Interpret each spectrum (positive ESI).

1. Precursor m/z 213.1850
79.055:10[C6H7+ (C7H18O2 lost)] 81.070:44[C6H9+ (C7H16O2 lost)] 83.086:22[C6H11+ (C7H14O2 lost)] 85.065:7[C5H9O+ (C8H16O lost)] 88.076:25 93.037:6 93.070:23[C7H9+ (C6H16O2 lost)] 95.086:75[C7H11+ (C6H14O2 lost)] 97.065:5[C6H9O+ (C7H16O lost)] 97.101:10[C7H13+ (C6H12O2 lost)] 99.081:11[C6H11O+ (C7H14O lost)] 107.086:26[C8H11+ (C5H14O2 lost)] 109.101:20[C8H13+ (C5H12O2 lost)] 111.081:9[C7H11O+ (C6H14O lost)] 113.096:6[C7H13O+ (C6H12O lost)] 121.101:33 123.117:8[C9H15+ (C4H10O2 lost)] 125.060:8 135.117:25[C10H15+ (C3H10O2 lost)] 137.133:11[C10H17+ (C3H8O2 lost)] 145.104:6 149.133:7[C11H17+ (C2H8O2 lost)] 157.101:5 163.115:14 171.117:6 177.164:23[C13H21+ (2 H2O lost)] 185.096:5 213.185:100[C13H25O2+ (precursor)]
Annotation?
Likely formula C13H24O2 ([M+H]+, ion C13H25O2+). (p = 0.90). Retention time: 9.5 min.

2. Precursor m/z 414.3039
81.070:5[C6H9+] 83.086:5[C6H11+] 93.070:4[C7H9+] 95.086:6[C7H11+] 97.101:3 100.076:100[C5H10NO+] 107.086:3 109.101:5[C8H13+] 119.086:4[C9H11+] 121.101:4 133.101:4[C10H13+] 134.064:37[C5H12NOS+] 153.091:3 203.107:3 231.101:3 245.118:3 249.091:5 273.112:3 287.128:3 287.164:4 291.124:3 305.139:3 315.159:3 337.165:3 347.186:5 365.158:6 365.201:4 414.304:79[C23H44NO3S+ (precursor)]
Which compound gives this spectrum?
Tentative composition C23H44NO3S+. (p = 0.57). Retention time: 9.5 min.

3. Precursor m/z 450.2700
81.070:13[C6H9+] 95.086:15[C7H11+] 97.065:12[C6H9O+] 97.101:21[C7H13+] 107.086:19[C8H11+] 109.101:13[C8H13+] 111.081:35[C7H11O+] 119.086:13[C9H11+] 125.060:13[C7H9O2+] 125.096:42[C8H13O+] 135.081:14[C9H11O+] 143.071:43[C7H11O3+] 181.087:13 189.113:13[C9H17O4+] 199.096:15[C10H15O4+] 203.128:24[C10H19O4+] 227.127:32 231.122:38[C11H19O5+] 259.154:52[C13H23O5+ (C8H17NO4 lost)] 295.170:14 337.180:12 355.191:23 373.203:17 383.186:13 387.218:14 401.198:27 415.236:100 433.221:24
Best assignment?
Composition C21H40NO9+; not identified further. (p = 1.00). Retention time: 9.5 min.

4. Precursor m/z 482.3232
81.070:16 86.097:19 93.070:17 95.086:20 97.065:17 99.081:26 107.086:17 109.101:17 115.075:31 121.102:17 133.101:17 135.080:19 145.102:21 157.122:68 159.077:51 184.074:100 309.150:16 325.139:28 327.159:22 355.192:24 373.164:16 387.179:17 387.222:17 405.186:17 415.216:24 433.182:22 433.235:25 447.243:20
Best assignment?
By mass alone: 159.077 C6H11N2O3+, 157.122 C9H17O2+, 145.102 C11H13+, 135.080 C9H11O+, 133.101 C10H13+, 121.102 C9H13+, 115.075 C6H11O2+, 109.101 C8H13+, 107.086 C8H11+, 99.081 C6H11O+, 97.065 C6H9O+, 95.086 C7H11+, 93.070 C7H9+, 86.097 C5H12N+, 81.070 C6H9+. No formula scored well. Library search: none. Retention time: 9.6 min.

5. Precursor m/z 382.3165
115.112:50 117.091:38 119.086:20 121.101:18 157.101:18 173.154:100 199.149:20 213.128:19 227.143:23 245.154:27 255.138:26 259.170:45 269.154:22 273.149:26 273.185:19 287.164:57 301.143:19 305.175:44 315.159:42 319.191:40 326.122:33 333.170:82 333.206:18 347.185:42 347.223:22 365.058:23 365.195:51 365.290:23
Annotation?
Composition C19H44NO6+; not identified further. A better scan would help confirm this. Some main peaks are unassigned, so the spectrum may be mixed. Retention time: 9.6 min.

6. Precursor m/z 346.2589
81.070:31[C6H9+] 83.086:15[C6H11+] 91.054:14[C7H7+] 95.086:36[C7H11+] 107.086:18[C8H11+] 109.101:31[C8H13+] 119.086:16[C9H11+] 121.101:20[C9H13+] 133.101:15[C10H13+] 149.096:31[C10H13O+ (C8H23NO4 lost)] 157.006:19 157.101:19[C12H13+ (C6H23NO5 lost)] 175.112:27[C12H15O+ (C6H21NO4 lost)] 176.116:28 191.107:61 199.016:19 211.206:100[C14H27O+ (C4H9NO4 lost)] 217.027:18 237.112:15 251.201:32[C16H27O2+ (C2H9NO3 lost)] 255.232:18[C16H31O2+ (C2H5NO3 lost)] 260.173:23 265.180:45[C16H25O3+ (C2H11NO2 lost)] 282.208:40 283.171:31 311.165:29 314.233:30[C17H32NO4+ (CH4O lost)] 329.175:51
Identity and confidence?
Tentative composition C18H36NO5+. (p = 0.59). Retention time: 9.6 min.

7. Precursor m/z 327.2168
81.070:10[C6H9+] 87.044:13[C4H7O2+] 95.086:9[C7H11+] 109.101:11[C8H13+] 111.081:10[C7H11O+] 115.039:100[C5H7O3+] 119.086:13[C9H11+] 121.101:14[C9H13+] 123.080:10[C8H11O+] 133.101:10[C10H13+ (C8H18O5 lost)] 147.117:10[C11H15+ (C7H16O5 lost)] 149.097:13[C10H13O+ (C8H18O4 lost)] 165.091:21[C10H13O2+ (C8H18O3 lost)] 175.113:12[C12H15O+ (C6H16O4 lost)] 181.087:10[C10H13O3+ (C8H18O2 lost)] 193.086:20 195.138:20[C12H19O2+ (C6H12O3 lost)] 207.100:9 209.081:10 211.096:13[C11H15O4+ (C7H16O lost)] 225.112:50[C12H17O4+ (C6H14O lost)] 249.149:17[C15H21O3+ (C3H10O2 lost)] 249.185:11[C16H25O2+ (C2H6O3 lost)] 267.138:11 277.144:18 281.212:31[C17H29O3+ (CH2O2 lost)] 295.156:29 309.174:19
What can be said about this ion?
Likely formula C18H30O5 ([M+H]+, ion C18H31O5+). (p = 0.81). Retention time: 9.7 min.

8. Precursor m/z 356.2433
81.070:25[C6H9+] 93.070:26[C7H9+] 95.086:43[C7H11+] 97.065:26[C6H9O+] 99.044:23[C5H7O2+] 109.101:22[C8H13+] 115.039:100[C5H7O3+] 119.086:23[C9H11+] 133.101:26[C10H13+] 205.086:39 205.123:58 207.138:35[C13H19O2+ (C6H15NO3 lost)] 209.081:29 219.138:26 233.081:66 233.154:26 247.133:35 251.092:25 251.164:38[C15H23O3+ (C4H11NO2 lost)] 255.122:45[C13H19O5+ (C6H15N lost)] 261.149:27[C16H21O3+ (C3H13NO2 lost)] 265.107:50 279.160:77[C16H23O4+ (C3H11NO lost)] 283.118:81 289.180:34[C18H25O3+ (CH9NO2 lost)] 297.170:28[C16H25O5+ (C3H9N lost)] 307.154:57 307.191:72[C18H27O4+ (CH7NO lost)]
What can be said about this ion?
Tentative composition C19H34NO5+. (p = 0.88). Retention time: 9.8 min.

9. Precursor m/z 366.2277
83.086:12[C6H11+] 111.080:8[C7H11O+] 119.086:11[C9H11+] 137.096:11[C9H13O+] 149.060:8[C9H9O2+] 158.073:22[C11H10O+•] 215.107:13 229.123:23 233.081:12 233.117:35[C14H17O3+ (C6H15NO2 lost)] 237.076:36[C12H13O5+ (C8H19N lost)] 238.989:44 257.117:8 257.154:8[C17H21O2+ (C3H11NO3 lost)] 261.149:16[C16H21O3+ (C4H11NO2 lost)] 271.169:13[C18H23O2+ (C2H9NO3 lost)] 275.128:19 289.144:21[C17H21O4+ (C3H11NO lost)] 289.180:10[C18H25O3+ (C2H7NO2 lost)] 293.139:28[C16H21O5+ (C4H11N lost)] 299.164:9[C19H23O3+ (CH9NO2 lost)] 303.195:11[C19H27O3+ (CH5NO2 lost)] 317.138:7 317.175:21[C19H25O4+ (CH7NO lost)] 321.170:100[C18H25O5+ (C2H7N lost)] 331.190:17[C20H27O4+ (H2O + NH3 lost)] 349.063:52 349.202:21[C20H29O5+ (NH3 lost)]
Which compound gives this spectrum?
Likely formula C20H28O5 ([M+NH4]+, ion C20H32NO5+). (p = 0.80). Retention time: 9.8 min.

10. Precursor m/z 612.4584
81.070:3 95.086:2 98.097:3 107.086:2 121.101:3 126.091:11[C7H12NO+] 144.102:7[C7H14NO2+] 163.148:4 173.133:2 180.175:7[C12H22N+] 183.102:2 203.107:10[C13H15O2+] 208.170:4[C13H22NO+] 226.180:37[C13H24NO2+] 259.169:100[C17H23O2+] 284.222:10[C16H30NO3+] 369.275:77[C20H37N2O4+] 559.329:3 595.425:2
Best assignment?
Tentative composition C33H62N3O7+. (p = 0.82). Retention time: 9.9 min.

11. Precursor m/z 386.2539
81.070:15[C6H9+] 88.076:13 90.055:15 95.086:24[C7H11+] 107.086:18[C8H11+] 109.101:17[C8H13+] 119.086:14[C9H11+] 121.101:16[C9H13+] 131.082:21 133.101:14[C10H13+] 147.117:13[C11H15+] 197.153:16[C12H21O2+ (C8H15NO4 lost)] 207.102:46[C12H15O3+ (C8H21NO3 lost)] 213.160:100 217.123:12 228.196:11[C13H26NO2+ (C7H10O4 lost)] 235.096:26 253.107:11 261.218:14 267.124:25 269.248:30[C17H33O2+ (C3H3NO4 lost)] 277.142:11 279.196:14[C17H27O3+ (C3H9NO3 lost)] 291.159:13[C17H23O4+ (C3H13NO2 lost)] 319.191:11[C19H27O4+ (CH9NO2 lost)] 337.165:15 341.197:16[C18H29O6+ (C2H7N lost)] 369.207:16
What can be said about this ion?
Tentative composition C20H36NO6+. (p = 0.81). Retention time: 9.9 min.
Candidates for C20H32O6 [M+NH4]+, with the chance of each: C=C1CCC2C(C)(CO)C(O)CCC2(C)C1CC(O)C1C(=O)OCC1O (0.13); not listed (0.87)

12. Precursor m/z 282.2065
81.070:16[C6H9+] 95.086:60[C7H11+ (C9H17NO3 lost)] 99.044:7[C5H7O2+ (C11H21NO lost)] 99.081:10[C6H11O+ (C10H17NO2 lost)] 109.065:14[C7H9O+ (C9H19NO2 lost)] 115.039:31[C5H7O3+ (C11H21N lost)] 123.081:69[C8H11O+ (C8H17NO2 lost)] 125.096:13[C8H13O+ (C8H15NO2 lost)] 137.097:6[C9H13O+ (C7H15NO2 lost)] 141.091:51[C8H13O2+ (C8H15NO lost)] 150.018:8 163.112:10[C11H15O+ (C5H13NO2 lost)] 167.107:6[C10H15O2+ (C6H13NO lost)] 168.102:9[C9H14NO2+ (C7H14O lost)] 176.107:19 181.122:22[C11H17O2+ (C5H11NO lost)] 191.107:6 194.117:11[C11H16NO2+ (C5H12O lost)] 204.102:46 209.117:31[C12H17O3+ (C4H11N lost)] 209.153:7 222.113:58 232.097:20 236.128:18 237.149:10[C14H21O3+ (C2H7N lost)] 250.108:100 264.124:23 265.180:71[C16H25O3+ (NH3 lost)]
Which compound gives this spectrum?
Tentative composition C16H28NO3+. (p = 0.81). Retention time: 9.9 min.

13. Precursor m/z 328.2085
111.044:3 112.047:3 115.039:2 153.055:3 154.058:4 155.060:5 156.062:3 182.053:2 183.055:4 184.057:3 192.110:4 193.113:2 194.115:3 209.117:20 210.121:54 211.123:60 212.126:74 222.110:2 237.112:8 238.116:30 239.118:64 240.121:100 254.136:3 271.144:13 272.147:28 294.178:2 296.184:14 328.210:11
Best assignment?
Neutral losses: CH4O to 296.184, C4H8 to 272.147. No formula scored well. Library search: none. Retention time: 10.0 min.

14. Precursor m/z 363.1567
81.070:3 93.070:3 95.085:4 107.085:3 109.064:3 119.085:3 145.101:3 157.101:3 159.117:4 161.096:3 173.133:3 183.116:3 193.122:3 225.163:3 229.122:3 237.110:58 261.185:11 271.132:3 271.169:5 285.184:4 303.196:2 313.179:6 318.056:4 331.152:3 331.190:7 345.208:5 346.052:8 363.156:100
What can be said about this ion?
Tentative composition C18H28KO5+. Another ion of the same compound would help confirm this. Retention time: 10.0 min.

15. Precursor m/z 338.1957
81.070:3 109.065:7[C7H9O+] 115.039:14[C5H7O3+] 147.081:3 150.019:3 154.086:3 162.091:2 168.102:6[C9H14NO2+ (C9H14O3 lost)] 176.107:7[C11H14NO+ (C7H14O4 lost)] 189.091:3 194.118:6[C11H16NO2+ (C7H12O3 lost)] 197.133:5[C15H17+ (C3H11NO5 lost)] 204.102:23[C12H14NO2+ (C6H14O3 lost)] 222.113:40[C12H16NO3+ (C6H12O2 lost)] 232.097:12 236.128:7[C13H18NO3+ (C5H10O2 lost)] 237.112:3 239.143:2 250.108:100[C13H16NO4+ (C5H12O lost)] 257.155:2 264.123:20[C14H18NO4+ (C4H10O lost)] 282.134:58[C14H20NO5+ (C4H8 lost)] 289.180:7
What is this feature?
Likely formula C18H27NO5 ([M+H]+, ion C18H28NO5+). (p = 0.87). Retention time: 10.0 min.

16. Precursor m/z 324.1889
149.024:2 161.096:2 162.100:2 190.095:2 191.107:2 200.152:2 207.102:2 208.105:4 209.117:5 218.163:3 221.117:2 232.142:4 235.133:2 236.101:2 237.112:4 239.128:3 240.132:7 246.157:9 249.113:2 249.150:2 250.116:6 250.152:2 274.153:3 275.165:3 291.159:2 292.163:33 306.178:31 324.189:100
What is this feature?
Tentative composition C18H27O5+. What was isolated is the M+1 isotope of that ion. Retention time: 10.0 min.

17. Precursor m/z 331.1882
81.070:4[C6H9+] 83.086:4[C6H11+] 93.070:3[C7H9+] 95.086:7[C7H11+] 97.102:5[C7H13+] 105.070:3[C8H9+] 107.086:3[C8H11+] 109.101:5[C8H13+] 111.044:4[C6H7O2+] 115.076:3[C6H11O2+] 121.101:5[C9H13+] 133.101:4[C10H13+ (C8H15NaO4 lost)] 135.117:3[C10H15+ (C8H13NaO4 lost)] 143.070:5[C7H11O3+ (C11H17NaO lost)] 157.101:3[C12H13+ (C6H15NaO4 lost)] 161.133:3[C12H17+ (C6H11NaO4 lost)] 245.226:4 253.159:3[C18H21O+ (H7NaO3 lost)] 257.154:4[C17H21O2+ (CH7NaO2 lost)] 263.237:4 271.134:4 271.169:4[C18H23O2+ (H5NaO2 lost)] 271.206:3 299.129:3 299.164:4 313.180:3 313.216:25 331.188:100[C18H28NaO4+ (precursor)]
Annotation?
Tentative composition C18H28NaO4+. (p = 0.54). Retention time: 10.0 min.

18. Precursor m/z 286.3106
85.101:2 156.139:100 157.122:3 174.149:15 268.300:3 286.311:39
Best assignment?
Tentative composition C18H40NO+. Retention time: 10.1 min.

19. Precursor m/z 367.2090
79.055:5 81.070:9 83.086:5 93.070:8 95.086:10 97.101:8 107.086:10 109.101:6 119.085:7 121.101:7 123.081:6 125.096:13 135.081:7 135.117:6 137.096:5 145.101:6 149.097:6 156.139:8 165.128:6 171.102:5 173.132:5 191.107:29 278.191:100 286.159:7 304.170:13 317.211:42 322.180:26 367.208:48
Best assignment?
Composition C18H32NaO6+; not identified further. Another ion of the same compound would help confirm this. Retention time: 10.3 min.

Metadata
Source given for the study: Ocean Environmental Samples
Acquired on: Q Exactive
Method: Q Exactive LC-MS
Study: 220420 PlumesBlooms EnvMetabOrbi
MassIVE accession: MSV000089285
